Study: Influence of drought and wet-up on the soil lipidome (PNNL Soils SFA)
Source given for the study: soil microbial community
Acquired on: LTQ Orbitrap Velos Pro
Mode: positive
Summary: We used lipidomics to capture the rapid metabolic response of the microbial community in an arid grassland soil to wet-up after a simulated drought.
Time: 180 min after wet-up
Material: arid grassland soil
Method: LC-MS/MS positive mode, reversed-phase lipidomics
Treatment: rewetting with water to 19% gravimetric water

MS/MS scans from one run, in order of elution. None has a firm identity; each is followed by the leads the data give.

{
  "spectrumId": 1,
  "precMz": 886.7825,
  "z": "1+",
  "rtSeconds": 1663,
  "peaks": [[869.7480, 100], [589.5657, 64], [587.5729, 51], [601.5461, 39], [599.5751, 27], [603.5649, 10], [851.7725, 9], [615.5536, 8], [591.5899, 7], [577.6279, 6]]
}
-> Best ion formula, uncertain: C56H104NO6+. A better scan would help confirm this.

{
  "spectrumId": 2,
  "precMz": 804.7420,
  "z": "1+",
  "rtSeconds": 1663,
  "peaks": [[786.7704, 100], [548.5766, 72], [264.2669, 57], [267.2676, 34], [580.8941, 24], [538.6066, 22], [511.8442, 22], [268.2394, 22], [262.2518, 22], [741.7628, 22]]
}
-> Best ion formula, uncertain: C51H98NO5+.

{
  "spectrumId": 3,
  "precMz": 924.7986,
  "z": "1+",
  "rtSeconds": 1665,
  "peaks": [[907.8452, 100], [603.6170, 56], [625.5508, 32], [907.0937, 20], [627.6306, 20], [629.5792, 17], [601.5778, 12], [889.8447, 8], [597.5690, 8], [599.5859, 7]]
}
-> Best ion formula, uncertain: C59H106NO6+.

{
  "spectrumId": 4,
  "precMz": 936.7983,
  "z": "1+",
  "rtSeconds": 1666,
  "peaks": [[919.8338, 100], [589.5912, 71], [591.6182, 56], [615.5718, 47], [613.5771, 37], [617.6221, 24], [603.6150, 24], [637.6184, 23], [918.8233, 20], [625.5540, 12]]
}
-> Best ion formula, uncertain: C60H106NO6+.

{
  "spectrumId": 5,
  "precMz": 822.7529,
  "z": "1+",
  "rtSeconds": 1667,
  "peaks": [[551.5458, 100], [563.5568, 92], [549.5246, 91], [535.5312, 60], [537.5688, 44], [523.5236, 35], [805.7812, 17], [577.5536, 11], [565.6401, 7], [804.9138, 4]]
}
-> The ion is C51H100NO6+. A better scan would help confirm this.

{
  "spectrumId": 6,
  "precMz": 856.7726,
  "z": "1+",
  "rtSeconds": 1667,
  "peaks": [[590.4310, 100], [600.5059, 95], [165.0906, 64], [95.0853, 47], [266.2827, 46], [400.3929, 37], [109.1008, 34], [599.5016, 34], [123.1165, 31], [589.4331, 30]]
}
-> Best ion formula, uncertain: C55H102NO5+. A better scan would help confirm this.

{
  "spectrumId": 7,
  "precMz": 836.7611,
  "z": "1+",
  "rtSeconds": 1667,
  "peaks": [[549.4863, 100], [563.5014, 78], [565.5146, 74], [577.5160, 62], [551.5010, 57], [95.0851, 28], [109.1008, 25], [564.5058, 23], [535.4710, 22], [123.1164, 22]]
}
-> Fragments with one fitting formula: 123.1164 C9H15+, 109.1008 C8H13+, 95.0851 C7H11+. No confident formula. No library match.

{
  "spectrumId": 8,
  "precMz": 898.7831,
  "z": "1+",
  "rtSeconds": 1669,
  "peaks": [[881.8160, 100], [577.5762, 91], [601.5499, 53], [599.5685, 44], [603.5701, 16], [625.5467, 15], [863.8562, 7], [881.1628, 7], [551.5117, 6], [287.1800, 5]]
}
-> Best ion formula, uncertain: C57H104NO6+.

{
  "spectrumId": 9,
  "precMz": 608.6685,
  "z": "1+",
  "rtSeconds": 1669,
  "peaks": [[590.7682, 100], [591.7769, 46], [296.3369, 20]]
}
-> Likely inorganic or metal-containing ion. (p = 0.80)

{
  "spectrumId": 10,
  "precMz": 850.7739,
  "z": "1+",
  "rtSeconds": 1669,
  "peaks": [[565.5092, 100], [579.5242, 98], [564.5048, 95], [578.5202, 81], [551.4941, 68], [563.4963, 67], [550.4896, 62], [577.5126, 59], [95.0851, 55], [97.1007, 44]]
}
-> The ion is C53H102NO6+. The selected precursor is its M+2 isotope peak.

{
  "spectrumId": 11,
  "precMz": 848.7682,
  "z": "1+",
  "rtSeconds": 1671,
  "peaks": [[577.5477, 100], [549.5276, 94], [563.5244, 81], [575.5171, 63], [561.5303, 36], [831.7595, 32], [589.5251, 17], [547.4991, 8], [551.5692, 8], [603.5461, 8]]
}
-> Best ion formula, uncertain: C53H102NO6+.

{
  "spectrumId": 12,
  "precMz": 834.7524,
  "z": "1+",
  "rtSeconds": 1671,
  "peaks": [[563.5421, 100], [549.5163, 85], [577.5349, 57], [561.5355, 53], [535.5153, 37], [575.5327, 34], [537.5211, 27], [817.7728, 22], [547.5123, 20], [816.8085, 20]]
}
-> Best ion formula, uncertain: C52H100NO6+.

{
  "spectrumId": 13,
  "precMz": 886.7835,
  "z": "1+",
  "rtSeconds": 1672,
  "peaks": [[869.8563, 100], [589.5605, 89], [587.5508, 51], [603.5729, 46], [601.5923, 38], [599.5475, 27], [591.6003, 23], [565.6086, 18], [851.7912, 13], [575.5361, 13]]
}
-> Best ion formula, uncertain: C56H104NO6+.

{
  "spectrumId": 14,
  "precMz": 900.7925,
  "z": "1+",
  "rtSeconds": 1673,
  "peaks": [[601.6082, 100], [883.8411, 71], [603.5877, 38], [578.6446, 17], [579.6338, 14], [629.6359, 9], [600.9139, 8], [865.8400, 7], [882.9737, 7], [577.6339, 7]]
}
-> Best ion formula, uncertain: C57H104NO6+. The selected precursor is its M+2 isotope peak.

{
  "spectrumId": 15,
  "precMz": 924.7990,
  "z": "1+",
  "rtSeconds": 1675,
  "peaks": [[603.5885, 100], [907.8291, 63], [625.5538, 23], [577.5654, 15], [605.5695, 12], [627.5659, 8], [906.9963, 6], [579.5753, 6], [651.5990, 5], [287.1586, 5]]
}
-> The ion is C59H106NO6+. A better scan would help confirm this.

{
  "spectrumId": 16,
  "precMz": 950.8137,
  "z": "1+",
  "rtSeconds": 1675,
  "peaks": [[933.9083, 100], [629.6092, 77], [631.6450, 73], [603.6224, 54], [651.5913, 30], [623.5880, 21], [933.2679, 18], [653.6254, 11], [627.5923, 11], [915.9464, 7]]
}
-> Best ion formula, uncertain: C61H108NO6+.

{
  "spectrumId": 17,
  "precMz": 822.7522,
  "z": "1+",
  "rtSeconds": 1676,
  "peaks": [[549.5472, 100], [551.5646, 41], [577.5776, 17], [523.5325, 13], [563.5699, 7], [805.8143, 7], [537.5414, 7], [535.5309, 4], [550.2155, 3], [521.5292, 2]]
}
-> Best ion formula, uncertain: C51H100NO6+. A better scan would help confirm this. (p = 0.83)

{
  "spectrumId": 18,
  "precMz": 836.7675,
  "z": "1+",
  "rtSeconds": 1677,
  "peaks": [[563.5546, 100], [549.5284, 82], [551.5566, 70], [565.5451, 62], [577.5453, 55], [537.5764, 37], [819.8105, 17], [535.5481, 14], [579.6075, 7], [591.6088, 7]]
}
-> The ion is C52H102NO6+. A better scan would help confirm this.

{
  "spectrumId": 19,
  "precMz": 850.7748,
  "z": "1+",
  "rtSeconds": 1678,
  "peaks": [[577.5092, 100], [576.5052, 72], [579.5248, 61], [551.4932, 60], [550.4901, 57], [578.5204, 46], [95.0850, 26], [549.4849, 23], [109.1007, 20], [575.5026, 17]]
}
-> The ion is C53H102NO6+. The selected precursor is its M+2 isotope peak.

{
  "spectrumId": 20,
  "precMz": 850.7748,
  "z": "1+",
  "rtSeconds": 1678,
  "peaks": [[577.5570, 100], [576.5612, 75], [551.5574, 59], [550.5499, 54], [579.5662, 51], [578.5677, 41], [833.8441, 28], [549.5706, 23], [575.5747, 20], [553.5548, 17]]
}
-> Best ion formula, uncertain: C53H102NO6+. The selected precursor is its M+2 isotope peak.

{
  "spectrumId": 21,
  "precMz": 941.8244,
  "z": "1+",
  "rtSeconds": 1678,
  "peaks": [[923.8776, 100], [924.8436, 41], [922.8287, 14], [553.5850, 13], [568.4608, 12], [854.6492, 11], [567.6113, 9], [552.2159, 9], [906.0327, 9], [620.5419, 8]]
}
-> Best ion formula, uncertain: C59H109N2O6+. Another ion of the same compound would help confirm this.

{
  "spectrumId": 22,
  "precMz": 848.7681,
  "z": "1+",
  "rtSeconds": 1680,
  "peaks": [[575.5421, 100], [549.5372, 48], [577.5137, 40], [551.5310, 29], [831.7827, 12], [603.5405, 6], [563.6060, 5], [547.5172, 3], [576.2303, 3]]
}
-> Best ion formula, uncertain: C53H102NO6+.

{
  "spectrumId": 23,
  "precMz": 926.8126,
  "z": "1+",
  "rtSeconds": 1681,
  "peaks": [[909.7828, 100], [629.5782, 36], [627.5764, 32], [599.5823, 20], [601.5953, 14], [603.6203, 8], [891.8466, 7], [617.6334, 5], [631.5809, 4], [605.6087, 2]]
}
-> Best ion formula, uncertain: C59H108NO6+. A better scan would help confirm this.

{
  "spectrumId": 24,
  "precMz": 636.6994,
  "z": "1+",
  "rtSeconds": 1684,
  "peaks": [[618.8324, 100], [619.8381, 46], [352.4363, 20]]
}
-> Likely inorganic or metal-containing ion. (p = 0.80)

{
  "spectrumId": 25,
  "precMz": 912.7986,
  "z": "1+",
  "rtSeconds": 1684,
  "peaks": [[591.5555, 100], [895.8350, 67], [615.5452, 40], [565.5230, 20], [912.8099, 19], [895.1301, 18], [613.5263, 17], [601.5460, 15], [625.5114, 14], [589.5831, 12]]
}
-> The ion is C58H106NO6+.

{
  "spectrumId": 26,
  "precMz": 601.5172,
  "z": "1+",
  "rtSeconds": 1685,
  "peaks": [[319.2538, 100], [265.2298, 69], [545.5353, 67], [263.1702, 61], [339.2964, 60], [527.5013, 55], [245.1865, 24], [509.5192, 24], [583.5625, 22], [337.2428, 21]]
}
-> Best ion formula, uncertain: C39H69O4+. A better scan would help confirm this. Some main peaks are unassigned, so the spectrum may be mixed.

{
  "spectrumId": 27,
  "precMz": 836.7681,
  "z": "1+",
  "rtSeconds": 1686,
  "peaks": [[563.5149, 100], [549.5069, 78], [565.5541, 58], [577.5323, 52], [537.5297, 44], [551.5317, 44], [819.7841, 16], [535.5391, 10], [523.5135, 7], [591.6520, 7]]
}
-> The ion is C52H102NO6+. A better scan would help confirm this.

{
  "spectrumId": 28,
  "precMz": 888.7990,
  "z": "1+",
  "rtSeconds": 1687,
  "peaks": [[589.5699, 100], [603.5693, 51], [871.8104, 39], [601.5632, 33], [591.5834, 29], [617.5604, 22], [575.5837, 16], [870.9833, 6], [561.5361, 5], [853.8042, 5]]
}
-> The ion is C56H106NO6+. A better scan would help confirm this.

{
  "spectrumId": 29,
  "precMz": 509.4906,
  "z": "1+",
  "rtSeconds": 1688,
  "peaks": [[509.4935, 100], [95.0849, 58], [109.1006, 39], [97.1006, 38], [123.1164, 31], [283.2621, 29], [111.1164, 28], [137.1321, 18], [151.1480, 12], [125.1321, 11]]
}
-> Best ion formula, uncertain: C33H65O3+. (p = 0.66).
Peaks:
  95.0849 C7H11+
  97.1006 C7H13+
  109.1006 C8H13+
  111.1164 C8H15+
  123.1164 C9H15+
  125.1321 C9H17+
  137.1321 C10H17+
  151.1480 C11H19+
  283.2621 C18H35O2+
  509.4935 C33H65O3+ (precursor)

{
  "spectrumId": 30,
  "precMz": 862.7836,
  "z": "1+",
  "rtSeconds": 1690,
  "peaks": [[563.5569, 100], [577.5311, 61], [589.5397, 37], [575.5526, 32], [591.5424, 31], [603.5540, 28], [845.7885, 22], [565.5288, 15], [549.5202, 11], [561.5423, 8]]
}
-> The ion is C54H104NO6+. A better scan would help confirm this.
